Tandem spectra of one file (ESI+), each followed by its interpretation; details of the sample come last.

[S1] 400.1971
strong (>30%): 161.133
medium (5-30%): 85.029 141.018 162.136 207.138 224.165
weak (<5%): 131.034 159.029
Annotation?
Likely CC(C)Cc1ccc(C(C)C(=O)OC2OC(C(=O)O)C(O)C(O)C2O)cc1 or a close isomer (C19H26O8, [M+NH4]+). Retention 4.0 min.
Structure candidates for C19H26O8 [M+NH4]+, most likely first: CC(C)Cc1ccc(C(C)C(=O)OC2OC(C(=O)O)C(O)C(O)C2O)cc1: 0.71; none of these: 0.29
Fragment ions: 85.029 C4H5O2+; 141.018 C6H5O4+; 161.133 C12H17+; 207.138 C13H19O2+ loss of C6H11NO6; 224.165 C13H22NO2+ loss of C6H8O6

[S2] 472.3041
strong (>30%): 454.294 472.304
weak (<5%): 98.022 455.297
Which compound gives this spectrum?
Likely Glycoursodeoxycholic acid, CC(CCC(=O)NCC(=O)O)C1CCC2C3C(O)CC4CC(O)CCC4(C)C3CCC12C or a close isomer (C26H43NO5, [M+Na]+). Retention 4.1 min.
Structure candidates for C26H43NO5 [M+Na]+, most likely first: Glycoursodeoxycholic acid, CC(CCC(=O)NCC(=O)O)C1CCC2C3C(O)CC4CC(O)CCC4(C)C3CCC12C: 0.22; Glycohyodeoxycholic acid, CC(CCC(=O)NCC(=O)O)C1CCC2C3CC(O)C4CC(O)CCC4(C)C3CCC12C: 0.07; glycodeoxycholic acid, CC(CCC(=O)NCC(=O)O)C1CCC2C3CCC4CC(O)CCC4(C)C3CC(O)C12C: 0.06; none of these: 0.65
Fragment ions: 98.022 C2H5NNaO2+; 454.294 C26H41NNaO4+ loss of H2O; 472.304 C26H43NNaO5+ precursor

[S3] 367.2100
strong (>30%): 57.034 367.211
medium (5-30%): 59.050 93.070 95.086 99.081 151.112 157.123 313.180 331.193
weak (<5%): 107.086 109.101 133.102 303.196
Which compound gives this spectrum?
C20H31O6+; most likely C20H30O6 as [M+H]+. No structure assigned. This scan alone may not settle the call. Retention 4.1 min.
Fragment ions: 57.034 C3H5O+; 59.050 C3H7O+; 93.070 C7H9+; 95.086 C7H11+; 99.081 C6H11O+; 107.086 C8H11+; 109.101 C8H13+; 133.102 C10H13+; 151.112 C10H15O+; 157.123 C9H17O2+; 303.196 C19H27O3+ loss of CH2O2 + H2O; 313.180 C20H25O3+ loss of 3 H2O; 367.211 C20H31O6+ precursor

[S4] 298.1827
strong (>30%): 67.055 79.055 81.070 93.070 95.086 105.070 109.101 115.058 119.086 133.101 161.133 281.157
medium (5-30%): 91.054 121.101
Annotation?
Losses from the precursor: NH3 to 281.157. Ranked ion formulas (unconfirmed): C16H28NO2S+ (score 0.85, explains 100%). If C16H28NO2S+: peaks explained: 281.157 C16H25O2S+, 161.133 C12H17+, 133.101 C10H13+, 121.101 C9H13+, 119.086 C9H11+, 115.058 C6H11S+, 109.101 C8H13+, 105.070 C8H9+, 95.086 C7H11+, 93.070 C7H9+, 91.054 C7H7+, 81.070 C6H9+, 79.055 C6H7+, 67.055 C5H7+. Retention 4.0 min.

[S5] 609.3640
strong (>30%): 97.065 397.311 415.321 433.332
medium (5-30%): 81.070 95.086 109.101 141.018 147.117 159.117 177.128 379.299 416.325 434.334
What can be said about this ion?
C33H53O10+; most likely C33H52O10 as [M+H]+. No structure assigned. Retention 4.1 min.
Fragment ions: 81.070 C6H9+; 95.086 C7H11+; 97.065 C6H9O+; 109.101 C8H13+; 141.018 C6H5O4+; 147.117 C11H15+; 159.117 C12H15+; 177.128 C12H17O+; 379.299 C27H39O+; 397.311 C27H41O2+; 415.321 C27H43O3+ loss of C6H10O7; 433.332 C27H45O4+ loss of C6H8O6

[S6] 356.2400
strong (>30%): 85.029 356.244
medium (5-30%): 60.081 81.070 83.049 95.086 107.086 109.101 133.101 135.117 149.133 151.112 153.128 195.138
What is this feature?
By mass alone: 153.128 C10H17O+, 151.112 C10H15O+, 149.133 C11H17+, 135.117 C10H15+, 133.101 C10H13+, 109.101 C8H13+, 107.086 C8H11+, 95.086 C7H11+, 85.029 C4H5O2+, 83.049 C5H7O+, 81.070 C6H9+, 60.081 C3H10N+. Retention 4.0 min.

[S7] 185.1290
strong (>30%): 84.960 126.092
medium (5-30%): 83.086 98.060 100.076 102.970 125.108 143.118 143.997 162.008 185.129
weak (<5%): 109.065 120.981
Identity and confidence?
C9H17N2O2+; most likely C9H16N2O2 as [M+H]+. No structure assigned. Retention 4.0 min.
Structure candidates for C9H16N2O2 [M+H]+, most likely first: N-[3-(2-oxopyrrolidin-1-yl)propyl]acetamide, CC(=O)NCCCN1CCCC1=O: 0.51; none of these: 0.49
Fragment ions: 83.086 C6H11+ loss of C3H6N2O2; 98.060 C5H8NO+ loss of C4H9NO; 100.076 C5H10NO+ loss of C4H7NO; 125.108 C7H13N2+ loss of C2H4O2; 126.092 C7H12NO+ loss of C2H5NO; 143.118 C7H15N2O+ loss of C2H2O; 185.129 C9H17N2O2+ precursor

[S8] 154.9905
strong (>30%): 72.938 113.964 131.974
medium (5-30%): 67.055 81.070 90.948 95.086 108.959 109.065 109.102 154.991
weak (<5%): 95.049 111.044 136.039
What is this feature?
Reads as inorganic or metal-containing ion. Retention 4.1 min.

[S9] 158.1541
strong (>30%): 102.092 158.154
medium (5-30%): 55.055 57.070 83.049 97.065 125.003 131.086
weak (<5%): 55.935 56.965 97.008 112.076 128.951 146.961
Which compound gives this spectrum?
C9H20NO+; most likely C9H19NO as [M+H]+. No structure assigned. Retention 4.0 min.
Fragment ions: 55.055 C4H7+ loss of C5H13NO; 57.070 C4H9+ loss of C5H11NO; 83.049 C5H7O+ loss of C4H13N; 102.092 C5H12NO+ loss of C4H8; 158.154 C9H20NO+ precursor

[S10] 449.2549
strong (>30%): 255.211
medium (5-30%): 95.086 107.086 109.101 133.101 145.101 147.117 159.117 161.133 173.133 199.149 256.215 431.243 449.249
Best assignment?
Tentatively Androsterone glucuronide, CC12CCC3C(CCC4CC(OC5OC(C(=O)O)C(O)C(O)C5O)CCC43C)C1CCC2=O or a related isomer (C25H38O8, [M+H-H2O]+). Retention 4.0 min.
Structure candidates for C25H38O8 [M+H-H2O]+, most likely first: Androsterone glucuronide, CC12CCC3C(CCC4CC(OC5OC(C(=O)O)C(O)C(O)C5O)CCC43C)C1CCC2=O: 0.58; CC12CCC3C(CCC4CC(OC(=O)C(O)C(O)C(O)C(O)C=O)CCC43C)C1CCC2=O: 0.05; 5alpha-dihydrotestosterone 17-O-(beta-glucuronate), CC12CCC(=O)CC1CCC1C2CCC2(C)C(OC3OC(C(=O)O)C(O)C(O)C3O)CCC12: 0.05; none of these: 0.32
Fragment ions: 95.086 C7H11+; 107.086 C8H11+; 109.101 C8H13+; 133.101 C10H13+; 145.101 C11H13+; 147.117 C11H15+; 159.117 C12H15+; 161.133 C12H17+; 173.133 C13H17+; 199.149 C15H19+; 255.211 C19H27+ loss of C6H10O7; 431.243 C25H35O6+ loss of H2O; 449.249 C25H37O7+ precursor

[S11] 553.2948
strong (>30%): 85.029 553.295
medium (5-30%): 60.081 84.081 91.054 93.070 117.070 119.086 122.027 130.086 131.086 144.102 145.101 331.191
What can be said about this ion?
By mass alone: 145.101 C11H13+, 144.102 C7H14NO2+, 131.086 C10H11+, 130.086 C6H12NO2+, 119.086 C9H11+, 117.070 C9H9+, 93.070 C7H9+, 91.054 C7H7+, 85.029 C4H5O2+, 84.081 C5H10N+, 60.081 C3H10N+. Ranked ion formulas (unconfirmed): C28H45N2O7S+ (score 0.22, explains 100%). Retention 4.1 min.

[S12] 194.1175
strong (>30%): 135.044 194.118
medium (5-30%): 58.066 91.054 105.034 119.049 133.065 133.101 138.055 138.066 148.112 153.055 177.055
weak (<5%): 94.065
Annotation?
C11H16NO2+; most likely C11H15NO2 as [M+H]+. No structure assigned. Retention 4.1 min.
Fragment ions: 58.066 C3H8N+ loss of C8H8O2; 91.054 C7H7+ loss of C4H9NO2; 94.065 C6H8N+ loss of C5H8O2; 105.034 C7H5O+ loss of C4H11NO; 119.049 C8H7O+ loss of C3H9NO; 133.065 C9H9O+ loss of C2H7NO; 133.101 C10H13+ loss of CH3NO2; 135.044 C8H7O2+ loss of C3H9N; 138.055 C7H8NO2+ loss of C4H8; 148.112 C10H14N+ loss of CH2O2; 194.118 C11H16NO2+ precursor

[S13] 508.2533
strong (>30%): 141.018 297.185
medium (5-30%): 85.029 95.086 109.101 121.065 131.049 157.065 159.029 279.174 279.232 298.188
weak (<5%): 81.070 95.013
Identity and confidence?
C26H38NO9+; most likely C26H34O9 as [M+NH4]+. No structure assigned. Retention 4.0 min.
Fragment ions: 81.070 C6H9+; 85.029 C4H5O2+; 95.013 C5H3O2+; 95.086 C7H11+; 109.101 C8H13+; 121.065 C8H9O+; 131.049 C9H7O+; 141.018 C6H5O4+; 157.065 C11H9O+; 159.029 C6H7O5+; 279.174 C20H23O+; 279.232 C18H31O2+; 297.185 C20H25O2+

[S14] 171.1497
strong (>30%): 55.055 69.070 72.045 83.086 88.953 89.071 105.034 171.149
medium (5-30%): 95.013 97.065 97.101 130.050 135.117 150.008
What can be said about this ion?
Best ion formula, uncertain: C9H19N2O+. Retention 4.0 min.
Fragment ions: 55.055 C4H7+ loss of C5H12N2O; 69.070 C5H9+ loss of C4H10N2O; 72.045 C3H6NO+ loss of C6H13N; 83.086 C6H11+ loss of C3H8N2O; 89.071 C3H9N2O+ loss of C6H10; 97.065 C6H9O+ loss of C3H10N2; 97.101 C7H13+ loss of C2H6N2O; 171.149 C9H19N2O+ precursor

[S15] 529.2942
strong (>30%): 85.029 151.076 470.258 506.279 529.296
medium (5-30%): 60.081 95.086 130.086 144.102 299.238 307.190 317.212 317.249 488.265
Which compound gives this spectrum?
By mass alone: 130.086 C6H12NO2+, 95.086 C7H11+, 85.029 C4H5O2+, 60.081 C3H10N+. Retention 4.1 min.

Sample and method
Sample origin: Homo sapiens
MS platform: Q Exactive
Run details: method: C18 positive ESI, Q Exactive; material: urine; extract: methanol; clinical group: healthy
Project: Amerindians UrbanizationGradient
